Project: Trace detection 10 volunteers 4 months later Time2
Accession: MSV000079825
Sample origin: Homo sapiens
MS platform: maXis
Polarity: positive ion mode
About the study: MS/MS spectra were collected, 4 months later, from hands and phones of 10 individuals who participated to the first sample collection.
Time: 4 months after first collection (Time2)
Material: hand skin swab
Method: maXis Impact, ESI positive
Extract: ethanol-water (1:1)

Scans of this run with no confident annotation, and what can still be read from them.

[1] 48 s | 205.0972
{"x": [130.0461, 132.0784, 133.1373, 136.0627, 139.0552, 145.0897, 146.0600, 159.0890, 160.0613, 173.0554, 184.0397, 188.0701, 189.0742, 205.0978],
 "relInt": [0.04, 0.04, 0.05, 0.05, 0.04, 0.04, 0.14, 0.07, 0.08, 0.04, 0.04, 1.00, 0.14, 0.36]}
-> Likely formula C11H12N2O2 ([M+H]+, ion C11H13N2O2+).
Assigned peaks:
- 146.0600: C9H8NO+ (loss of C2H5NO)
- 188.0701: C11H10NO2+ (loss of NH3)
- 205.0978: C11H13N2O2+ (precursor)
Structure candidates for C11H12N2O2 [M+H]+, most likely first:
- 0.24 Tryptophan, NC(Cc1c[nH]c2ccccc12)C(=O)O
- 0.03 2-(1H-indol-3-ylmethylamino)acetic acid, O=C(O)CNCc1c[nH]c2ccccc12
- 0.73 something else

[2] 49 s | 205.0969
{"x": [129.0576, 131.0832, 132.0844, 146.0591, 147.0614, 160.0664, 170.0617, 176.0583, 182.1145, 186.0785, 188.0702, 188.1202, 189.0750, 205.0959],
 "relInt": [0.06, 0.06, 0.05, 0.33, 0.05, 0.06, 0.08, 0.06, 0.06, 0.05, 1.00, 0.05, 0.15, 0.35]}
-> [M+H]+ of C11H12N2O2; best candidate, uncertain: 2-(1H-indol-3-ylmethylamino)acetic acid, O=C(O)CNCc1c[nH]c2ccccc12.
Assigned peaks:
- 146.0591: C9H8NO+ (loss of C2H5NO)
- 170.0617: C11H8NO+ (loss of H2O + NH3)
- 188.0702: C11H10NO2+ (loss of NH3)
- 205.0959: C11H13N2O2+ (precursor)
Structure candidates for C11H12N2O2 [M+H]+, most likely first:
- 0.59 2-(1H-indol-3-ylmethylamino)acetic acid, O=C(O)CNCc1c[nH]c2ccccc12
- 0.13 Tryptophan, NC(Cc1c[nH]c2ccccc12)C(=O)O
- 0.28 something else

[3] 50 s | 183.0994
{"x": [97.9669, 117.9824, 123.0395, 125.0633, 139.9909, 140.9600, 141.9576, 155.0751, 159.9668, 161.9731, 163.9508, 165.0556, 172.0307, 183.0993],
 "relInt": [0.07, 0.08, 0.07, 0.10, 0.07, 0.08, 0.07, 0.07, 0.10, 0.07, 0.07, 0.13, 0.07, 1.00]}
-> Best ion formula, uncertain: C10H15O3+. A better scan would help confirm this.

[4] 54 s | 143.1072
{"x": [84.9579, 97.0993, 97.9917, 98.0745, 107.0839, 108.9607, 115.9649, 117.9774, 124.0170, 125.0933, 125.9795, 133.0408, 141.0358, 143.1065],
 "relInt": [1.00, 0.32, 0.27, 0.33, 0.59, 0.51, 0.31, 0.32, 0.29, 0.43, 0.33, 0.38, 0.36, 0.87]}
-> Best ion formula, uncertain: C8H15O2+. Some main peaks are unassigned, so the spectrum may be mixed.

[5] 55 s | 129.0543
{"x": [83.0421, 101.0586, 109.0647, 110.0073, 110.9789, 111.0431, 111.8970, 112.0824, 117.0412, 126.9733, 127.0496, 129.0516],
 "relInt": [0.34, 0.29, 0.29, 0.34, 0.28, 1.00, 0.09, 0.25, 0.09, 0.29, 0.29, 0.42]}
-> Best ion formula, uncertain: C6H9O3+.

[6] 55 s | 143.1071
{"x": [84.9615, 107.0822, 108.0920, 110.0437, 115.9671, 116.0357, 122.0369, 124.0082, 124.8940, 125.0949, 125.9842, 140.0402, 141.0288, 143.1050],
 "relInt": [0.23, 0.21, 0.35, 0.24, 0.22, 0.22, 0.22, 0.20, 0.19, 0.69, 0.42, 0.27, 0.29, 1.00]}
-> The ion is C8H15O2+. Some main peaks are unassigned, so the spectrum may be mixed.

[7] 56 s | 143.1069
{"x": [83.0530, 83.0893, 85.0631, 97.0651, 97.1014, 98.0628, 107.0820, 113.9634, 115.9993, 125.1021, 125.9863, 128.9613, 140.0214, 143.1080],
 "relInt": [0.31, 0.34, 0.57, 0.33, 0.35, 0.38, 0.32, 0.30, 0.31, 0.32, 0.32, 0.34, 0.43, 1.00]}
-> The ion is C8H15O2+. Some main peaks are unassigned, so the spectrum may be mixed.

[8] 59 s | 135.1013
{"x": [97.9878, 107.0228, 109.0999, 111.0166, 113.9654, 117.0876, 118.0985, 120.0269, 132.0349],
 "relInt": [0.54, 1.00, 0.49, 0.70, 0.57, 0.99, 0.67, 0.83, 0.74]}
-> Best ion formula, uncertain: C6H15O3+. Some main peaks are unassigned, so the spectrum may be mixed.

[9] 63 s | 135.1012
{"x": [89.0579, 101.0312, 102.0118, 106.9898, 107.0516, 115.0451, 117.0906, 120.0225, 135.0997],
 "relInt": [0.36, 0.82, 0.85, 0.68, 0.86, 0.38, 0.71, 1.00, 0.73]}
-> Best ion formula, uncertain: C6H15O3+.

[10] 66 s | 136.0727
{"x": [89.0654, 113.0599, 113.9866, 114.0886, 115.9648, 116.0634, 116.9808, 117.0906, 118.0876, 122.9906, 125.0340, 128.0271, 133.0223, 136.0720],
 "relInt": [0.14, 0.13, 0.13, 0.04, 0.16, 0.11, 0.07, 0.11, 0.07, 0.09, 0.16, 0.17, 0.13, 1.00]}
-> Best ion formula, uncertain: C6H11NNaO+. This ion alone may not settle the call.

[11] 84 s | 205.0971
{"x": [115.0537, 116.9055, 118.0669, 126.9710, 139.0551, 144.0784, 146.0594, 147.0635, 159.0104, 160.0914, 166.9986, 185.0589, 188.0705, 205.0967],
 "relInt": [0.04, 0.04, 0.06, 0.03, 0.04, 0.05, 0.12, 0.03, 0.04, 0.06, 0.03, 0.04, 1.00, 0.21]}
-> [M+H]+ of C11H12N2O2; best candidate, uncertain: Tryptophan, NC(Cc1c[nH]c2ccccc12)C(=O)O. Likely class: Indoles and derivatives.
Assigned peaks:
- 115.0537: C9H7+ (loss of C2H6N2O2)
- 146.0594: C9H8NO+ (loss of C2H5NO)
- 188.0705: C11H10NO2+ (loss of NH3)
- 205.0967: C11H13N2O2+ (precursor)
Structure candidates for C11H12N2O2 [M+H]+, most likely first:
- 0.70 Tryptophan, NC(Cc1c[nH]c2ccccc12)C(=O)O
- 0.05 2-(1H-indol-3-ylmethylamino)acetic acid, O=C(O)CNCc1c[nH]c2ccccc12
- 0.25 something else

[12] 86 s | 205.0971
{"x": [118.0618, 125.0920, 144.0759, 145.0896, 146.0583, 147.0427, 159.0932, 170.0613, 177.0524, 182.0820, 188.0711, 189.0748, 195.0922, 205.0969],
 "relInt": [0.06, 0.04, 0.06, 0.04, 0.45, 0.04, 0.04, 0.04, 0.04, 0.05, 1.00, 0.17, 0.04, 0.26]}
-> [M+H]+ of C11H12N2O2, probably Tryptophan, NC(Cc1c[nH]c2ccccc12)C(=O)O. Likely class: Indoles and derivatives.
Assigned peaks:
- 146.0583: C9H8NO+ (loss of C2H5NO)
- 188.0711: C11H10NO2+ (loss of NH3)
- 205.0969: C11H13N2O2+ (precursor)
Structure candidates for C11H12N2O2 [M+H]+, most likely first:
- 0.81 Tryptophan, NC(Cc1c[nH]c2ccccc12)C(=O)O
- 0.19 something else

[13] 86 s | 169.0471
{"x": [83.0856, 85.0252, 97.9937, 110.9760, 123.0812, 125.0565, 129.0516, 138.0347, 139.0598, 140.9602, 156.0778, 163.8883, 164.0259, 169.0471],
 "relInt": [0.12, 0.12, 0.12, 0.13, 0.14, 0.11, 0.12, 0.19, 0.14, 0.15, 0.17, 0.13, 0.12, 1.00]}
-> Best ion formula, uncertain: C6H10NaO4+. This ion alone may not settle the call. Some main peaks are unassigned, so the spectrum may be mixed.

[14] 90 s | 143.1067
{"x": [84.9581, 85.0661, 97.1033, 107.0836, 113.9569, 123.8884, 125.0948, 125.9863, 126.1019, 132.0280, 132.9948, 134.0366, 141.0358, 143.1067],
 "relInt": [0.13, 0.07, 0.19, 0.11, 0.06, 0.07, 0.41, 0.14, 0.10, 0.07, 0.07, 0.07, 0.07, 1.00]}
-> The ion is C8H15O2+.

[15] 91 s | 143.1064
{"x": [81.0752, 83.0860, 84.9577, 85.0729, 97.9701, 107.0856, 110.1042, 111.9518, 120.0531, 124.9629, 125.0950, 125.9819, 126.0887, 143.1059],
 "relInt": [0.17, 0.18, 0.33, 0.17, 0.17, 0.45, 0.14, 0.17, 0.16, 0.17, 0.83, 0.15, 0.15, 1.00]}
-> The ion is C8H15O2+.

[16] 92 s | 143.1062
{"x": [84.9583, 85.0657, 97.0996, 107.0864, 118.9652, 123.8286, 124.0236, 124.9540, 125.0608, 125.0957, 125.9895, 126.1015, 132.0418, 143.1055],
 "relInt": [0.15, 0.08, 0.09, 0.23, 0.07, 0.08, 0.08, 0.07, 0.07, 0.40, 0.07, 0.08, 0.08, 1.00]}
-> The ion is C8H15O2+.

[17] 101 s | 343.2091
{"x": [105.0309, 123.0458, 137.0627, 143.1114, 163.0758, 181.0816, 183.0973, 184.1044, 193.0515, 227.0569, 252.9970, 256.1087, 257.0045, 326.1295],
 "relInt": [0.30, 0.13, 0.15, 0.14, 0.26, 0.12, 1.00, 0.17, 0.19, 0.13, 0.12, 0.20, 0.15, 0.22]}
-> Best ion formula, uncertain: C16H32NaO6+.

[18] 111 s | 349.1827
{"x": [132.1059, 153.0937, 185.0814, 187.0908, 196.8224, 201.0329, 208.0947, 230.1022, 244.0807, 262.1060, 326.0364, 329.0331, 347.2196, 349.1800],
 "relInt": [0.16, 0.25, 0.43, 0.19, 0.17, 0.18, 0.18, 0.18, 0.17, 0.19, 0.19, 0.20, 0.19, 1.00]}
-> Best ion formula, uncertain: C14H30NaO8+. This ion alone may not settle the call. Some main peaks are unassigned, so the spectrum may be mixed.

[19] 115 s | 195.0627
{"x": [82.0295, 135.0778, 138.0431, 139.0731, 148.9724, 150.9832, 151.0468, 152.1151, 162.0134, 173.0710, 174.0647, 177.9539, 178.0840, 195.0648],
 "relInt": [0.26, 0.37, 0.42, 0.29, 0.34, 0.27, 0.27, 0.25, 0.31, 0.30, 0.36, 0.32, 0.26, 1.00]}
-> Best ion formula, uncertain: C6H7N6O2+.

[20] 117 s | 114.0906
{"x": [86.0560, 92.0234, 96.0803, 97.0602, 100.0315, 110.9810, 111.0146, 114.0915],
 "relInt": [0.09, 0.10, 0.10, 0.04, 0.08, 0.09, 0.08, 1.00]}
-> Best ion formula, uncertain: C6H12NO+.

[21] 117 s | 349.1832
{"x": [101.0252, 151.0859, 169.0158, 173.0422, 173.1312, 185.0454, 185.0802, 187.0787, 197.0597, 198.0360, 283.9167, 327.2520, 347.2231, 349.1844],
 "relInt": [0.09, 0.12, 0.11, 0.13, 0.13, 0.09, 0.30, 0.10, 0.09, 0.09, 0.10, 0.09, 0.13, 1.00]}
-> Best ion formula, uncertain: C14H30NaO8+. This ion alone may not settle the call.

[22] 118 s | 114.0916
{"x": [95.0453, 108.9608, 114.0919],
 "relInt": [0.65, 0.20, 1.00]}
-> Best ion formula, uncertain: C6H12NO+. A better scan would help confirm this.

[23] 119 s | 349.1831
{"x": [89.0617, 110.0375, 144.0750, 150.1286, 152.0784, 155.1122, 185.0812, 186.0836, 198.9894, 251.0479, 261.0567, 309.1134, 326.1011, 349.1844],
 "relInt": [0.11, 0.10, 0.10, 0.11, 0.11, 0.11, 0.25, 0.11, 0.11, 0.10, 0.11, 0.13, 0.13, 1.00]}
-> Best ion formula, uncertain: C14H30NaO8+. This ion alone may not settle the call.

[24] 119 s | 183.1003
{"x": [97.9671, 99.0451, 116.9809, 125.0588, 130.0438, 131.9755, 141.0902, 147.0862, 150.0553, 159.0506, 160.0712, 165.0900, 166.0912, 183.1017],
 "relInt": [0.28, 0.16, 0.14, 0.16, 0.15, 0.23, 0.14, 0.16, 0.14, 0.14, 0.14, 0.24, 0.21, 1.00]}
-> Best ion formula, uncertain: C10H15O3+. A better scan would help confirm this. Some main peaks are unassigned, so the spectrum may be mixed.

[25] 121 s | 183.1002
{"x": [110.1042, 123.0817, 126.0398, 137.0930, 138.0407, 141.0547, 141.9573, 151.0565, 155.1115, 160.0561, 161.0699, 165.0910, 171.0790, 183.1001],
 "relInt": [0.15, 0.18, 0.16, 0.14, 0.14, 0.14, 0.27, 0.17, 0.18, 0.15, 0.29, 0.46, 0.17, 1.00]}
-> Best ion formula, uncertain: C10H15O3+. Some main peaks are unassigned, so the spectrum may be mixed.

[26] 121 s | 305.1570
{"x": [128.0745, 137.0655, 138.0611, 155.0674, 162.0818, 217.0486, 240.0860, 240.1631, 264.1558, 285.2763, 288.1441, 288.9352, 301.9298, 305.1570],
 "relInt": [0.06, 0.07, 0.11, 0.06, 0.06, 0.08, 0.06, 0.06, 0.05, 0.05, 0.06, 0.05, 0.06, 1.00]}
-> Best ion formula, uncertain: C12H26NaO7+. This ion alone may not settle the call.

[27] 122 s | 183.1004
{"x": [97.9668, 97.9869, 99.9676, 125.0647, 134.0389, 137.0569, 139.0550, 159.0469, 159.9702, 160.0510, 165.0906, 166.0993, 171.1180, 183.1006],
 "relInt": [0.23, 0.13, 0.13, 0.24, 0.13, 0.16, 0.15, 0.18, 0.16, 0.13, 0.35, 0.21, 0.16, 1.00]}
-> Best ion formula, uncertain: C10H15O3+. A better scan would help confirm this. Some main peaks are unassigned, so the spectrum may be mixed.

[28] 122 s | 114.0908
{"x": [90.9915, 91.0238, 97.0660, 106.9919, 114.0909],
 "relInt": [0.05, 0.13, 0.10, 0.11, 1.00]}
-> Best ion formula, uncertain: C6H12NO+.

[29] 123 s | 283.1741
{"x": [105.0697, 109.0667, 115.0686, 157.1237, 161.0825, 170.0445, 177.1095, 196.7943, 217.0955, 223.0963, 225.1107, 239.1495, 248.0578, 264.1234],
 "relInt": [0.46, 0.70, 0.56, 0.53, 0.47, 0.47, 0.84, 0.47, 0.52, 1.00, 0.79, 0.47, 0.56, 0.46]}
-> Best ion formula, uncertain: C12H27O7+. A better scan would help confirm this. Some main peaks are unassigned, so the spectrum may be mixed.
